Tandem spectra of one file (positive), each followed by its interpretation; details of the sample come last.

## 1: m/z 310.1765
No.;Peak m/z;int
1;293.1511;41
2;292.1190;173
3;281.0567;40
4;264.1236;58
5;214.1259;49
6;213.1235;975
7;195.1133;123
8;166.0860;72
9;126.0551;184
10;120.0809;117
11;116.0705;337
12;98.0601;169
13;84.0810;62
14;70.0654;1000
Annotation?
Formula candidates: C15H24N3O4+, score 0.39. Low-mass fragments fit 126.0551 C6H8NO2+, 120.0809 C8H10N+, 116.0705 C5H10NO2+, 98.0601 C5H8NO+, 84.0810 C5H10N+, 70.0654 C4H8N+. Possible markers: 70.0654 (proline immonium). Eluted at 0.6 min.

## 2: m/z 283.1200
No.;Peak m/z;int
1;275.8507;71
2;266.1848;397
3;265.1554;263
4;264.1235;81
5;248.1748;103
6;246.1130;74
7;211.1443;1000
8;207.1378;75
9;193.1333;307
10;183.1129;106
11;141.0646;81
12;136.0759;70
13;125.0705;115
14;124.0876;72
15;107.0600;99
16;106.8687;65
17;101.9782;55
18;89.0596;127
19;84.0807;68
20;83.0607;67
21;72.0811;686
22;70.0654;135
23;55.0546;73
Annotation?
Low-mass fragments fit 136.0759 C8H10NO+, 125.0705 C6H9N2O+, 107.0600 C6H7N2+, 89.0596 C4H9O2+, 84.0807 C5H10N+, 83.0607 C4H7N2+, 72.0811 C4H10N+, 70.0654 C4H8N+, 55.0546 C4H7+. Eluted at 0.6 min.

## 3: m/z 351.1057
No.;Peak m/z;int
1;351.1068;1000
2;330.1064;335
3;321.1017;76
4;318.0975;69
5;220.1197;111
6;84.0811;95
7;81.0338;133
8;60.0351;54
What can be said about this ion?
Low-mass fragments fit 84.0811 C5H10N+, 81.0338 C5H5O+. Possible markers: 84.0811 (lysine or pipecolate immonium). Eluted at 0.4 min.

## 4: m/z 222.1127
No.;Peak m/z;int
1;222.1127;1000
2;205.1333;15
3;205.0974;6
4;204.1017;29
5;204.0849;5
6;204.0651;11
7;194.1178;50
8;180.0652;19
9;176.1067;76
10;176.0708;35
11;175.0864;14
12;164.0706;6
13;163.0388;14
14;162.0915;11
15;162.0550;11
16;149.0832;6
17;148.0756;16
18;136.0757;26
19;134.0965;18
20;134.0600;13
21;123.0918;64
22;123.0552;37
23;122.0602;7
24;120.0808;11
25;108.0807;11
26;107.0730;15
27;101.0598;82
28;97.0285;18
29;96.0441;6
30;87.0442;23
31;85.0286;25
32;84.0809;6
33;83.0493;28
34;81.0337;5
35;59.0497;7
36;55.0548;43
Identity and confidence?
Best ion formula, uncertain: C12H16NO3+. Confidence 0.83. Eluted at 0.4 min.
Fragment ions: 222.1127 C12H16NO3+ (precursor); 204.1017 C12H14NO2+ (H2O lost); 194.1178 C11H16NO2+ (CO lost); 180.0652 C9H10NO3+ (C3H6 lost); 176.1067 C11H14NO+ (CH2O2 lost); 176.0708 C10H10NO2+ (C2H6O lost); 164.0706 C9H10NO2+ (C3H6O lost); 163.0388 C9H7O3+ (C3H9N lost); 162.0915 C10H12NO+ (C2H4O2 lost); 162.0550 C9H8NO2+ (C3H8O lost); 148.0756 C9H10NO+ (C3H6O2 lost); 136.0757 C8H10NO+ (C4H6O2 lost); 134.0965 C9H12N+ (C3H4O3 lost); 134.0600 C8H8NO+ (C4H8O2 lost); 122.0602 C7H8NO+; 120.0808 C8H10N+; 108.0807 C7H10N+; 107.0730 C7H9N+•; 101.0598 C5H9O2+; 97.0285 C5H5O2+; 96.0441 C5H6NO+; 87.0442 C4H7O2+; 85.0286 C4H5O2+; 84.0809 C5H10N+; 83.0493 C5H7O+; 81.0337 C5H5O+; 59.0497 C3H7O+; 55.0548 C4H7+

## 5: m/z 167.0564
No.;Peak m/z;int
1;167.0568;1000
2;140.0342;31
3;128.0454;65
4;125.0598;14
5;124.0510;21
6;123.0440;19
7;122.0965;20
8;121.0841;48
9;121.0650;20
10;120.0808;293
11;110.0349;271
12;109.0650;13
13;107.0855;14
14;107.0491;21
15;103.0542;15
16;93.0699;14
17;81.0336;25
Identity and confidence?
Best ion formula, uncertain: C6H7N4O2+. This spectrum alone may not be enough to confirm it. Eluted at 0.5 min.

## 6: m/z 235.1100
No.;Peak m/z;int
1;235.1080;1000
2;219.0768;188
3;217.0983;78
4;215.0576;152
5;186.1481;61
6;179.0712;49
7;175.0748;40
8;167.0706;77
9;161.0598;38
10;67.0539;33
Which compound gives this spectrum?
Low-mass fragments fit 167.0706 C9H11O3+, 67.0539 C5H7+. Eluted at 0.7 min.

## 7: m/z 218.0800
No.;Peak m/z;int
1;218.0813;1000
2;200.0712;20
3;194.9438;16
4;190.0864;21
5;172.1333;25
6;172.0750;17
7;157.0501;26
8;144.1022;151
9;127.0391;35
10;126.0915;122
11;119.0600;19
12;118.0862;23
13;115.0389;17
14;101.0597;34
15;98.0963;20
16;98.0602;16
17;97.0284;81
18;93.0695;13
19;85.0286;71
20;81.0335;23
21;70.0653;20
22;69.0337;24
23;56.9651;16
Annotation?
Precursor loses CO to 190.0864, CH2O2 to 172.0750. Low-mass fragments fit 144.1022 C7H14NO2+, 127.0391 C6H7O3+, 126.0915 C7H12NO+, 115.0389 C5H7O3+, 101.0597 C5H9O2+, 98.0963 C6H12N+, 98.0602 C5H8NO+, 97.0284 C5H5O2+, 93.0695 C7H9+, 85.0286 C4H5O2+, 81.0335 C5H5O+, 70.0653 C4H8N+, 69.0337 C4H5O+. Eluted at 0.6 min.

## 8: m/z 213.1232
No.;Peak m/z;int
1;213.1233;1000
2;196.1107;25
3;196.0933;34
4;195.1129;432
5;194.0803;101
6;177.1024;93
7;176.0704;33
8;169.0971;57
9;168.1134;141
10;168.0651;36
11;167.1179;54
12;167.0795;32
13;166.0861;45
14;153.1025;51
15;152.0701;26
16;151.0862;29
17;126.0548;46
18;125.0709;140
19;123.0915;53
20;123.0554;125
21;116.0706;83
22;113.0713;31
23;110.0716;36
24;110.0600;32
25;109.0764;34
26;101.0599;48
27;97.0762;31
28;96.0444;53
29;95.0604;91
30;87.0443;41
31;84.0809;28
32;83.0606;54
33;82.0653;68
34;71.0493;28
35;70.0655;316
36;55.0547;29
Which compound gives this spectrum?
Ion C10H17N2O3+, likely [M+H]+ of C10H16N2O3; structure open. Confidence 0.90. Eluted at 0.4 min.
Fragment ions: 213.1233 C10H17N2O3+ (precursor); 195.1129 C10H15N2O2+ (H2O lost); 177.1024 C10H13N2O+ (2 H2O lost); 169.0971 C8H13N2O2+ (C2H4O lost); 168.0651 C8H10NO3+ (C2H7N lost); 167.1179 C9H15N2O+ (CH2O2 lost); 166.0861 C9H12NO2+ (CH5NO lost); 153.1025 C8H13N2O+ (C2H4O2 lost); 152.0701 C8H10NO2+ (C2H7NO lost); 151.0862 C8H11N2O+ (C2H6O2 lost); 126.0548 C6H8NO2+ (C4H9NO lost); 125.0709 C6H9N2O+ (C4H8O2 lost); 123.0915 C7H11N2+ (C3H6O3 lost); 123.0554 C6H7N2O+ (C4H10O2 lost); 116.0706 C5H10NO2+ (C5H7NO lost); 113.0713 C5H9N2O+; 110.0600 C6H8NO+; 109.0764 C6H9N2+; 101.0599 C5H9O2+; 97.0762 C5H9N2+; 96.0444 C5H6NO+; 95.0604 C5H7N2+; 87.0443 C4H7O2+; 84.0809 C5H10N+; 83.0606 C4H7N2+; 82.0653 C5H8N+; 71.0493 C4H7O+; 70.0655 C4H8N+; 55.0547 C4H7+
Chance of each structure for C10H16N2O3 [M+H]+: Pro-Pro, O=C(O)C1CCCN1C(=O)C1CCCN1: 0.49; none of these: 0.51

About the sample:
Source: Homo sapiens
Instrument: Q Exactive
Study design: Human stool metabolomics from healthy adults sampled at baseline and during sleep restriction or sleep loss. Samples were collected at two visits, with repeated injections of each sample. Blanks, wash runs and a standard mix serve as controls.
Extract: ethanol-water (9:1)
Time: visit 2
Method: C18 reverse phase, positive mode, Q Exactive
Treatment: baseline (normal sleep)
Material: stool
Dataset: ONR Primary - Stool
Repository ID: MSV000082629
